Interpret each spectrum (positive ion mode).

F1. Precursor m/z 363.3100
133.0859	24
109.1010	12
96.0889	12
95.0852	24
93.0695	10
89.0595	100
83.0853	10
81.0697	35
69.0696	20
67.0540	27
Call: Tentatively 3,6,9,12-Tetraoxatetracosan-1-ol, CCCCCCCCCCCCOCCOCCOCCOCCO or a related isomer (C20H42O5, [M+H]+). Class: Organooxygen compounds. This scan alone may not settle the call. Observed at 16.5 min.
Peak formulas, by exact mass: 109.1010 C8H13+ | 95.0852 C7H11+ | 93.0695 C7H9+ | 83.0853 C6H11+ | 81.0697 C6H9+ | 69.0696 C5H9+ | 67.0540 C5H7+
Structure candidates for C20H42O5 [M+H]+, most likely first: 3,6,9,12-Tetraoxatetracosan-1-ol, CCCCCCCCCCCCOCCOCCOCCOCCO: 36% | 1-[2-[2-[2-(2-hexoxyethoxy)ethoxy]ethoxy]ethoxy]hexane, CCCCCCOCCOCCOCCOCCOCCCCCC: 7% | 1-[2-[2-[2-(2-pentoxyethoxy)ethoxy]ethoxy]ethoxy]heptane, CCCCCCCOCCOCCOCCOCCOCCCCC: 6% | other: 51%

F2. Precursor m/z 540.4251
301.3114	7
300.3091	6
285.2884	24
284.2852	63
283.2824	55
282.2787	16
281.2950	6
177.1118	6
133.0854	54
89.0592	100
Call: Best ion formula, uncertain: C31H58NO6+. This spectrum alone may not be enough to confirm it. Observed at 16.5 min.
Peak formulas, by exact mass: 282.2787 C18H36NO+

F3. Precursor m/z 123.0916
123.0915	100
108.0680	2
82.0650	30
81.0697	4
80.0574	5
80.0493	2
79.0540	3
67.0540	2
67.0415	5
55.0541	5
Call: Candidate ion formulas, none certain: C7H11N2+, score 0.86. The first would be C7H10N2 as [M+H]+. If C7H11N2+: main product ions: 82.0650 C5H8N+, 81.0697 C6H9+, 80.0493 C5H6N+, 79.0540 C6H7+, 67.0540 C5H7+, 55.0541 C4H7+. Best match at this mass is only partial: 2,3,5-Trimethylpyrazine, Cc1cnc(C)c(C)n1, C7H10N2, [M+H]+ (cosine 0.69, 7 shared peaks). Observed at 16.5 min.

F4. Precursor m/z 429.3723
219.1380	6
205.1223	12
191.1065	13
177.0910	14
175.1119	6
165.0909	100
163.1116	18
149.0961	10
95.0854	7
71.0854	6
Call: Ion C29H49O2+, likely [M+H]+ of C29H48O2; structure open. Observed at 16.5 min.
Peak formulas, by exact mass: 219.1380 C14H19O2+ | 205.1223 C13H17O2+ | 191.1065 C12H15O2+ | 177.0910 C11H13O2+ | 175.1119 C12H15O+ | 165.0909 C10H13O2+ | 163.1116 C11H15O+ | 149.0961 C10H13O+ | 95.0854 C7H11+ | 71.0854 C5H11+
Structure candidates for C29H48O2 [M+H]+, most likely first: C=C(C)CCCC(C)CCCC(C)CCCC1(C)CCc2c(C)c(O)c(C)c(C)c2O1: 30% | C=C(C)C(CCC(C)CCCC(C)C)CCC1(C)CCc2c(C)c(O)c(C)c(C)c2O1: 3% | other: 67%

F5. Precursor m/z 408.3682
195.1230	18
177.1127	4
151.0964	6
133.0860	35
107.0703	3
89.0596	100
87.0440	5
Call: Tentatively 2-[2-[2-(2-tetradecoxyethoxy)ethoxy]ethoxy]ethanol, CCCCCCCCCCCCCCOCCOCCOCCOCCO or a related isomer (C22H46O5, [M+NH4]+). Observed at 16.6 min.
Peak formulas, by exact mass: 195.1230 C8H19O5+ | 151.0964 C6H15O4+ | 87.0440 C4H7O2+
Structure candidates for C22H46O5 [M+NH4]+, most likely first: 2-[2-[2-(2-tetradecoxyethoxy)ethoxy]ethoxy]ethanol, CCCCCCCCCCCCCCOCCOCCOCCOCCO: 65% | other: 35%

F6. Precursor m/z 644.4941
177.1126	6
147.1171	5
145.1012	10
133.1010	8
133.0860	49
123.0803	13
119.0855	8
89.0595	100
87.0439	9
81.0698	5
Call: Tentatively CCCCCCCCCCCCOCCOCCOCCOCCOCCOCCOCCOCCOCCOCCO or a related isomer (C32H66O11, [M+NH4]+). Observed at 16.6 min.
Peak formulas, by exact mass: 177.1126 C8H17O4+ | 147.1171 C11H15+ | 145.1012 C11H13+ | 133.1010 C10H13+ | 133.0860 C6H13O3+ | 123.0803 C8H11O+ | 119.0855 C9H11+ | 89.0595 C4H9O2+ | 87.0439 C4H7O2+ | 81.0698 C6H9+
Structure candidates for C32H66O11 [M+NH4]+, most likely first: CCCCCCCCCCCCOCCOCCOCCOCCOCCOCCOCCOCCOCCOCCO: 47% | other: 53%

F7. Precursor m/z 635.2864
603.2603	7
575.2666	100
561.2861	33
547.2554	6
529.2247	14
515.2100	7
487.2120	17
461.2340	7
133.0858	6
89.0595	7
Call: Ion C37H39N4O6+, likely [M+H]+ of C37H38N4O6; structure open. Observed at 16.6 min.

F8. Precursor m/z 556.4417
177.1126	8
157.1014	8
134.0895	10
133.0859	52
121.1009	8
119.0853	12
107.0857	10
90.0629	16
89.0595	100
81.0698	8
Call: Likely Octaethylene glycol monododecyl ether, CCCCCCCCCCCCOCCOCCOCCOCCOCCOCCOCCOCCO or a close isomer (C28H58O9, [M+NH4]+). Class: Organooxygen compounds. Observed at 16.6 min.
Peak formulas, by exact mass: 177.1126 C8H17O4+ | 157.1014 C12H13+ | 133.0859 C6H13O3+ | 121.1009 C9H13+ | 119.0853 C9H11+ | 107.0857 C8H11+ | 89.0595 C4H9O2+ | 81.0698 C6H9+
Structure candidates for C28H58O9 [M+NH4]+, most likely first: Octaethylene glycol monododecyl ether, CCCCCCCCCCCCOCCOCCOCCOCCOCCOCCOCCOCCO: 72% | other: 28%

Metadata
Source: Piper
Instrument: Orbitrap ID-X
Preparation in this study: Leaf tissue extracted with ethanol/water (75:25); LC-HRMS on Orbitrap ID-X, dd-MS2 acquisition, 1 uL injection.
This injection: method: LC-HRMS Orbitrap ID-X, dd-MS2, 1 uL injection; extract: ethanol/water 75:25; material: leaf
Dataset: Piper Plants LC-HRMS Screening
